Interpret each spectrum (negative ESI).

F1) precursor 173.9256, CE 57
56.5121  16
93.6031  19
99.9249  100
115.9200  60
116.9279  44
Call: Reads as metal adduct ion. Eluted at 187 s.

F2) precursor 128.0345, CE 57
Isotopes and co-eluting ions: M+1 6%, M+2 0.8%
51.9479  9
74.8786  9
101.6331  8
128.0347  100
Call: Best ion formula, uncertain: C5H6NO3-. A better scan would help confirm this. Eluted at 187 s.

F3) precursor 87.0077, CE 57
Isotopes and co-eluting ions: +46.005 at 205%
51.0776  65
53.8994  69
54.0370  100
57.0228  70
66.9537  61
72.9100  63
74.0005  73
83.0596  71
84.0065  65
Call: The ion is C3H3O3-. This ion alone may not settle the call. Much of the strong signal is not assigned to this ion. Eluted at 188 s.

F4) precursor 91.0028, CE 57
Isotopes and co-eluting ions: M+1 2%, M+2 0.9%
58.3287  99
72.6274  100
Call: Best ion formula, uncertain: C2H3O4-. May be an in-source fragment. Much of the strong signal is not assigned to this ion. Eluted at 188 s.

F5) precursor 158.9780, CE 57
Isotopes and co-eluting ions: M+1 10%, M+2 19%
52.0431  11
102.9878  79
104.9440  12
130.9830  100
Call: Probably not a sample metabolite as such: magnesium adduct ion, MgC3H3O6-. A better scan would help confirm this. Eluted at 188 s.

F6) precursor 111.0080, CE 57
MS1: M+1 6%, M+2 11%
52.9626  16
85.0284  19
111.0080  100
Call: The ion is C5H3O3-. A better scan would help confirm this. Eluted at 189 s.

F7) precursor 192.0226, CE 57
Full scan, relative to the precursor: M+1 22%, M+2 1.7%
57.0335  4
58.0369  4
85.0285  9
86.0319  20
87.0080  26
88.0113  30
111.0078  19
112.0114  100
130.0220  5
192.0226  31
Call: The ion is C6H7O7-. The selected precursor is its M+1 isotope peak. Eluted at 189 s.

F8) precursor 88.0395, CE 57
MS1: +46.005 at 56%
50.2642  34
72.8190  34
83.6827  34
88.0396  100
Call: Best ion formula, uncertain: C3H6NO2-. May be an in-source fragment. Much of the strong signal is not assigned to this ion. Eluted at 189 s.

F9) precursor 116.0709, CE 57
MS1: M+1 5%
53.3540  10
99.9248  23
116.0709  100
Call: The ion is C5H10NO2-. A better scan would help confirm this. Eluted at 189 s.

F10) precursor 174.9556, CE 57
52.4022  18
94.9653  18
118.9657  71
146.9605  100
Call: Probably not a sample metabolite as such: calcium adduct ion, CaC3H3O6-. Eluted at 189 s.

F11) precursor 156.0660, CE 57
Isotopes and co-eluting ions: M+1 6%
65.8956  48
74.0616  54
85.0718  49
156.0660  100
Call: Best ion formula, uncertain: C7H10NO3-. Eluted at 190 s.

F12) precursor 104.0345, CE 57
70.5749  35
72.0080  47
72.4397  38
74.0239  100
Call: Likely SERINE, NC(CO)C(=O)O (C3H7NO3, [M-H]-). A better scan would help confirm this. Eluted at 190 s.
Candidates for C3H7NO3 [M-H]-, with the chance of each: SERINE, NC(CO)C(=O)O 0.86; something else 0.14

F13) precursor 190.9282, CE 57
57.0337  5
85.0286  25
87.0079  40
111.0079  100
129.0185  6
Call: Reads as inorganic or metal-containing ion. A better scan would help confirm this. The spectrum may be mixed. Eluted at 191 s.

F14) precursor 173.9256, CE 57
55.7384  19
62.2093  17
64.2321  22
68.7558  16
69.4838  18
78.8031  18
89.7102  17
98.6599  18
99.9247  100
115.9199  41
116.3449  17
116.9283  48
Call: Reads as metal adduct ion. Eluted at 191 s.

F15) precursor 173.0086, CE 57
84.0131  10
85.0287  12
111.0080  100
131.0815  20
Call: Ion C6H5O6-, likely [M-H]- of C6H6O6; structure open. Eluted at 191 s.
Candidates, with the chance of each: Citric acid, O=C(O)CC(O)(CC(=O)O)C(=O)O as [M-H-H2O]- 0.16; 2,5-dihydroxyhex-3-ynedioic acid, O=C(O)C(O)C#CC(O)C(=O)O as [M-H]- 0.07; 3,4,5-trihydroxy-2H-pyran-2-carboxylic acid, O=C(O)C1OC=C(O)C(O)=C1O as [M-H]- 0.06; 3,4-dihydroxy-6-(hydroxymethyl)pyran-2,5-dione, O=C1OC(CO)C(=O)C(O)=C1O as [M-H]- 0.04; something else 0.67

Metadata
MS platform: Thermo Q Exactive HF hybrid Orbitrap
Study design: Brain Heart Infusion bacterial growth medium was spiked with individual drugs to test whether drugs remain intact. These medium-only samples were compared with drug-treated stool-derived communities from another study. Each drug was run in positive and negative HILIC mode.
Medium: Brain Heart Infusion
Material: bacterial growth medium
Dose: 20 µM
Run type: medium control
Run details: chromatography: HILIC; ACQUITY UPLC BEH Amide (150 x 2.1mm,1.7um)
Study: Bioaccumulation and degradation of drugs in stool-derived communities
